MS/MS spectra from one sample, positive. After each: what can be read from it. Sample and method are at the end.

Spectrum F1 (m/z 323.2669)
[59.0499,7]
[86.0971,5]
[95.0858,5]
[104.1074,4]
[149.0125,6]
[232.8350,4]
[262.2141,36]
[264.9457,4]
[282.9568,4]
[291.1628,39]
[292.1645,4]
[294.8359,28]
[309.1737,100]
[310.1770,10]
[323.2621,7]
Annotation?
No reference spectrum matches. No confident formula. Fragments with one fitting formula: 86.0971 C5H12N+, 59.0499 C3H7O+. RT 1371 s.

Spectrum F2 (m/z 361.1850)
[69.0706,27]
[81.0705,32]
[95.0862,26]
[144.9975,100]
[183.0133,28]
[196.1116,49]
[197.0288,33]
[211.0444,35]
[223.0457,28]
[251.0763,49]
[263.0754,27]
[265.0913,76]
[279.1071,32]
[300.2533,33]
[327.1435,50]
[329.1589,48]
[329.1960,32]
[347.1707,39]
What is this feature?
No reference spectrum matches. No confident formula. Mass differences fit CH4O to 329.1589. Fragments with one fitting formula: 95.0862 C7H11+, 81.0705 C6H9+, 69.0706 C5H9+. RT 1372 s.

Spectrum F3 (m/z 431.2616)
[59.0499,2] C3H7O+
[67.0548,1] C5H7+
[81.0705,2] C6H9+
[86.0969,1]
[89.0602,2] C4H9O2+
[95.0861,2] C7H11+
[98.9846,11]
[104.1073,3]
[109.1018,1] C8H13+
[184.0733,2] C9H12O4+•
[194.9398,4]
[208.9539,2]
[213.0009,2]
[311.2575,3] C17H36NaO3+
[315.1303,2]
[317.1273,2]
[361.0257,1]
[431.2629,100] precursor
Annotation?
Ion formula probably C20H40NaO8+. This ion alone may not settle the call. Confidence 0.59. RT 1370 s.

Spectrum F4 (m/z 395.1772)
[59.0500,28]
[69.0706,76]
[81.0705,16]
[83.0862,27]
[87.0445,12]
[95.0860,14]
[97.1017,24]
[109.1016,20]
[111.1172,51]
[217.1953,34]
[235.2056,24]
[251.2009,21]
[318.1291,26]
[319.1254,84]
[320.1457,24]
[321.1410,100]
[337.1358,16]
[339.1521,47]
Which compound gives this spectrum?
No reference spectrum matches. Ranked ion formulas (unconfirmed): C25H28ClO2+ 0.24. Mass differences fit C2H5NO2 to 320.1457. Fragments with one fitting formula: 111.1172 C8H15+, 109.1016 C8H13+, 97.1017 C7H13+, 95.0860 C7H11+, 87.0445 C4H7O2+, 83.0862 C6H11+, 81.0705 C6H9+, 69.0706 C5H9+, 59.0500 C3H7O+. RT 1371 s.

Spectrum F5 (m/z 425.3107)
[57.0344,9] C3H5O+
[59.0500,100] C3H7O+
[85.0289,7] C4H5O2+
[89.0603,10] C4H9O2+
[101.0601,12] C5H9O2+
[117.0914,20] C6H13O2+
[133.0865,5] C6H13O3+
[266.2471,4]
[285.2423,7]
[365.1944,8]
Best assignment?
[M+H]+ of C21H44O8, probably PPG (7), CC(O)COC(C)COC(C)COC(C)COC(C)COC(C)COC(C)CO. Confidence 0.70. RT 1370 s.
Candidates for C21H44O8 [M+H]+, with the chance of each: 0.70 PPG (7), CC(O)COC(C)COC(C)COC(C)COC(C)COC(C)COC(C)CO; 0.30 something else

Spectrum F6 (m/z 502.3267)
[86.0953,14]
[104.1056,52]
[104.1133,7]
[146.9818,4] C2H5NaO4P+
[315.1305,12]
[317.1261,9]
[443.2538,100] C21H41NaO6P+ loss of C3H9N
[444.2569,10]
What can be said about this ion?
C24H50NNaO6P+; most likely C24H50NO6P as [M+Na]+. No structure assigned. Likely class: Glycerophospholipids. A better scan would help confirm this. Confidence 0.88. RT 1373 s.

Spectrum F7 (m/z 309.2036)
[57.0343,6] C3H5O+
[59.0500,79] C3H7O+
[111.0421,5] C4H8NaO2+
[117.0914,9] C6H13O2+
[174.9908,3]
[181.0858,5]
[189.0061,10]
[221.1514,8] C12H22NaO2+ loss of C4H8O2
[225.0414,5]
[239.0586,3]
[291.1627,17]
[294.1976,8]
[294.8363,4]
[295.1946,9]
[309.2045,100] precursor
Best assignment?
Ion formula probably C16H30NaO4+. Confidence 0.59. RT 1370 s.

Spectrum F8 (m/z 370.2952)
[57.0707,30] C4H9+
[67.0550,33] C5H7+
[81.0704,42] C6H9+
[91.0585,44]
[93.0704,52] C7H9+
[95.0861,50] C7H11+
[107.0860,37] C8H11+
[121.1015,81] C9H13+
[135.1170,48] C10H15+
[145.1011,28] C11H13+
[149.1325,28] C11H17+
[159.1172,31] C12H15+
[163.1482,28] C12H19+
[173.1324,33] C13H17+
[177.1639,56] C13H21+
[243.2110,100] C18H27+
[261.2215,79] C18H29O+
[285.0099,48]
Which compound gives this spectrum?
Tentatively the lipid MG 18:3 (C21H36O4, [M+NH4]+). Confidence 0.51. RT 1370 s.

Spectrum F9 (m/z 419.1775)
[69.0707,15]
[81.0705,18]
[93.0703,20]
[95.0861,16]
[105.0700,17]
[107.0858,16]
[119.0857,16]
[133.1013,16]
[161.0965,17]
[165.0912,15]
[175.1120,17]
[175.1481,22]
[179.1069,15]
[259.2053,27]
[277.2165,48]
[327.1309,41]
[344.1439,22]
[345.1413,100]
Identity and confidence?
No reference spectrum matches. No confident formula. Fragments with one fitting formula: 133.1013 C10H13+, 119.0857 C9H11+, 107.0858 C8H11+, 105.0700 C8H9+, 95.0861 C7H11+, 93.0703 C7H9+, 81.0705 C6H9+, 69.0707 C5H9+. RT 1371 s.

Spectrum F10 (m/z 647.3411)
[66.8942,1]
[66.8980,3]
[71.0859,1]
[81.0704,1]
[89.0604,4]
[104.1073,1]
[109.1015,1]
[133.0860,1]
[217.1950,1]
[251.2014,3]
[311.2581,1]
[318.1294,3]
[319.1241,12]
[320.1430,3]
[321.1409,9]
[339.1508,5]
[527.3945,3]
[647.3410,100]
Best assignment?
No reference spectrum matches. No confident formula. Fragments with one fitting formula: 109.1015 C8H13+, 104.1073 C5H14NO+, 89.0604 C4H9O2+, 81.0704 C6H9+, 71.0859 C5H11+. RT 1372 s.

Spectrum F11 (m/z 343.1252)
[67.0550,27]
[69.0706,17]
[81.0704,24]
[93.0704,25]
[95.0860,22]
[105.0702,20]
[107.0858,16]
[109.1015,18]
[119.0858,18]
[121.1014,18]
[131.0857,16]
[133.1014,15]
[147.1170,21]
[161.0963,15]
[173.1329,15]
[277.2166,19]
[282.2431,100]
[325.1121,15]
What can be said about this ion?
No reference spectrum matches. No confident formula. Fragments with one fitting formula: 147.1170 C11H15+, 133.1014 C10H13+, 131.0857 C10H11+, 121.1014 C9H13+, 119.0858 C9H11+, 109.1015 C8H13+, 107.0858 C8H11+, 105.0702 C8H9+, 95.0860 C7H11+, 93.0704 C7H9+, 81.0704 C6H9+, 69.0706 C5H9+, 67.0550 C5H7+. RT 1370 s.

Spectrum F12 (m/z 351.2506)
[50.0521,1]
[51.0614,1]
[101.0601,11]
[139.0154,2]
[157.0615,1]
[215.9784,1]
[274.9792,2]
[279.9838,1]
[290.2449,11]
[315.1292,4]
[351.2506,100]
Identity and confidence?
Ion formula C19H36NaO4+; adduct and structure open. This ion alone may not settle the call. RT 1372 s.

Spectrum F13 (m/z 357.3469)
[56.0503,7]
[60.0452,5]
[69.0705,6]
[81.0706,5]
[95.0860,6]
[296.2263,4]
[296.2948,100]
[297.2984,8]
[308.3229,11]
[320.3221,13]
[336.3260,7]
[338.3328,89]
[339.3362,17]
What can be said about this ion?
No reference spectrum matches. No confident formula. Fragments with one fitting formula: 95.0860 C7H11+, 69.0705 C5H9+, 56.0503 C3H6N+. RT 1369 s.

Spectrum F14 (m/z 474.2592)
[120.9642,15]
[164.0083,10] C2H8NNaO4P+
[195.0029,6] C3H9NaO6P+
[251.2006,6] C16H27O2+
[311.2578,35] C17H36NaO3+
[312.2622,4]
[317.1265,10]
[318.1304,4]
[319.1244,6]
[413.2057,18]
[431.2169,100] C19H37NaO7P+ loss of C2H5N
[432.2193,8]
What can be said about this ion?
Tentatively the lipid LPE 16:1 (C21H42NO7P, [M+Na]+). Confidence 0.52. RT 1371 s.

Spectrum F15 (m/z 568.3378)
[86.0971,24] C5H12N+
[89.0603,4]
[95.0861,4] C7H11+
[104.1074,5] C5H14NO+
[146.9818,100] C2H5NaO4P+
[315.1303,17]
[317.1267,8]
[341.1452,38]
[363.2895,33]
[385.2722,12]
[509.2646,19] C25H43NaO7P+ loss of C3H9N
Identity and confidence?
Probably LPC 20:3, C28H52NO7P, as [M+Na]+. Confidence 0.88. RT 1374 s.

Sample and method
Organism or sample type: Bathymodiolus puteoserpentis
MS platform: Q Exactive
Preparation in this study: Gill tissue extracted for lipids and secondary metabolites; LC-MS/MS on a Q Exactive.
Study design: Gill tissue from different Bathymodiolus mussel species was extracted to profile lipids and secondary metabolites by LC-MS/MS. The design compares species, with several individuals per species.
Material: gill tissue
Project: Bathymodiolus comp
Accession: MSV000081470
